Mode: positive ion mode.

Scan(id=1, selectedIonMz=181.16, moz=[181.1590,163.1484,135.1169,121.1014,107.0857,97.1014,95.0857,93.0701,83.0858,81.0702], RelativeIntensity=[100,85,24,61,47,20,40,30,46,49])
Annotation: Low-mass fragments fit 163.1484 C12H19+, 135.1169 C10H15+, 121.1014 C9H13+, 107.0857 C8H11+, 97.1014 C7H13+, 95.0857 C7H11+, 93.0701 C7H9+, 83.0858 C6H11+, 81.0702 C6H9+. No formula scored well. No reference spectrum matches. Retention time: 9.1 min.

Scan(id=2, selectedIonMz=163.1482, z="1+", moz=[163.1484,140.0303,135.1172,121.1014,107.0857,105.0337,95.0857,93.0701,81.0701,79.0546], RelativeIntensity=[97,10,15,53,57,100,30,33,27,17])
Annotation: Low-mass fragments fit 135.1172 C10H15+, 121.1014 C9H13+, 107.0857 C8H11+, 95.0857 C7H11+, 93.0701 C7H9+, 81.0701 C6H9+, 79.0546 C6H7+. No formula scored well. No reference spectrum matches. Retention time: 9.1 min.

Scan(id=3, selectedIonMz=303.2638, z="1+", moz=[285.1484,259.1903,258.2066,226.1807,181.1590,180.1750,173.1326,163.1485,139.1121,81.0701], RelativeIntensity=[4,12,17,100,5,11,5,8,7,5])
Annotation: No formula scored well. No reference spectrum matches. Retention time: 9.1 min.

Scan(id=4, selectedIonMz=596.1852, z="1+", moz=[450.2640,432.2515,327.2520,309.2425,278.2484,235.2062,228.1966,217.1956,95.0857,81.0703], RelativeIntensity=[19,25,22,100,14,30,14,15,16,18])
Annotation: Low-mass fragments fit 95.0857 C7H11+, 81.0703 C6H9+. No formula scored well. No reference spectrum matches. Retention time: 9.1 min.

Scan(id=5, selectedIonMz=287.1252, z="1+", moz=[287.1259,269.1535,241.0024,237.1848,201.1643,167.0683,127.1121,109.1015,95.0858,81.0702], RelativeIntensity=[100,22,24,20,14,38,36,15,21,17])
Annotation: Low-mass fragments fit 127.1121 C8H15O+, 109.1015 C8H13+, 95.0858 C7H11+, 81.0702 C6H9+. No formula scored well. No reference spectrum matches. Retention time: 9.1 min.

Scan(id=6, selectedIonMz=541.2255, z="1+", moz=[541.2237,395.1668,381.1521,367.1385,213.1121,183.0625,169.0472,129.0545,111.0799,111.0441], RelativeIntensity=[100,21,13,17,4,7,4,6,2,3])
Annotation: Low-mass fragments fit 129.0545 C6H9O3+, 111.0441 C6H7O2+. No formula scored well. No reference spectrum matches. Retention time: 9.1 min.

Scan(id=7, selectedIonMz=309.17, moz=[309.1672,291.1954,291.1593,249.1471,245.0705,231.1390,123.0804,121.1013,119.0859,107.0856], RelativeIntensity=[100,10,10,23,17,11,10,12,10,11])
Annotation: Low-mass fragments fit 123.0804 C8H11O+, 121.1013 C9H13+, 119.0859 C9H11+, 107.0856 C8H11+. No formula scored well. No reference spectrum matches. Retention time: 9.2 min.

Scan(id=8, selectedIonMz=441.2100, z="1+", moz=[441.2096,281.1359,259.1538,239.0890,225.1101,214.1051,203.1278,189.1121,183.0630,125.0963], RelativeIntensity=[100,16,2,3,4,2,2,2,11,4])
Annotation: Low-mass fragments fit 125.0963 C8H13O+. No formula scored well. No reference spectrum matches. Retention time: 9.2 min.

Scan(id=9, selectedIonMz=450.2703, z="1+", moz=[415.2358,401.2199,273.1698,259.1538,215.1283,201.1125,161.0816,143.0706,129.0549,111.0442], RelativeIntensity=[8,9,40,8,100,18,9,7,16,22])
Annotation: Low-mass fragments fit 143.0706 C7H11O3+, 129.0549 C6H9O3+, 111.0442 C6H7O2+. No formula scored well. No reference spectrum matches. Retention time: 9.2 min.

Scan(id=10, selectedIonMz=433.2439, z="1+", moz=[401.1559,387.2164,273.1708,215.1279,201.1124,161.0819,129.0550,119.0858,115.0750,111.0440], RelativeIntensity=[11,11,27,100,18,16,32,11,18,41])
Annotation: Low-mass fragments fit 129.0550 C6H9O3+, 119.0858 C9H11+, 111.0440 C6H7O2+. No formula scored well. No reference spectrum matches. Retention time: 9.2 min.

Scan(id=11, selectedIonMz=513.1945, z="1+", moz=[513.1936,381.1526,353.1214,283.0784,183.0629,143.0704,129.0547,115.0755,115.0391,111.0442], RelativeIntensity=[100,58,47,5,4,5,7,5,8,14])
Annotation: Low-mass fragments fit 143.0704 C7H11O3+, 129.0547 C6H9O3+, 115.0755 C6H11O2+, 115.0391 C5H7O3+, 111.0442 C6H7O2+. No formula scored well. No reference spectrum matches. Retention time: 9.3 min.

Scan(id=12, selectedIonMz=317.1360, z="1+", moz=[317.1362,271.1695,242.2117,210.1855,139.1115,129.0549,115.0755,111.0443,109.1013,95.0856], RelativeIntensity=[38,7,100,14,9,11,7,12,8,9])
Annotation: Low-mass fragments fit 129.0549 C6H9O3+, 115.0755 C6H11O2+, 111.0443 C6H7O2+, 109.1013 C8H13+, 95.0856 C7H11+. No formula scored well. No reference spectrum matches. Retention time: 9.3 min.

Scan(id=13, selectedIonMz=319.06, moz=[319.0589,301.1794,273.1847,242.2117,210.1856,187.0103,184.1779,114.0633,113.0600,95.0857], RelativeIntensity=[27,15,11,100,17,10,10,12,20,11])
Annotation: Low-mass fragments fit 113.0600 C6H9O2+, 95.0857 C7H11+. No formula scored well. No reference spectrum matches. Retention time: 9.3 min.

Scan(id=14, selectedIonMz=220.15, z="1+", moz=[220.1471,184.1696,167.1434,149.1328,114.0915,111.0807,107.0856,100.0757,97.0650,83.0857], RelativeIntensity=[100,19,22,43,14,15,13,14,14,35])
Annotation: Low-mass fragments fit 114.0915 C6H12NO+, 83.0857 C6H11+. No formula scored well. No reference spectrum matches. Retention time: 9.3 min.

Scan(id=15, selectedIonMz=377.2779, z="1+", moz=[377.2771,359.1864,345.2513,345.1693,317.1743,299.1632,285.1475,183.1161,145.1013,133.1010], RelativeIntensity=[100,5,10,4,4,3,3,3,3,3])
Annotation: Low-mass fragments fit 145.1013 C11H13+, 133.1010 C10H13+. No formula scored well. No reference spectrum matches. Retention time: 9.4 min.

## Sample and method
Source given for the study: environmental samples
Mass spectrometer: Q Exactive
Latitude and longitude as deposited: 34.85 N, 121.40 W
Method: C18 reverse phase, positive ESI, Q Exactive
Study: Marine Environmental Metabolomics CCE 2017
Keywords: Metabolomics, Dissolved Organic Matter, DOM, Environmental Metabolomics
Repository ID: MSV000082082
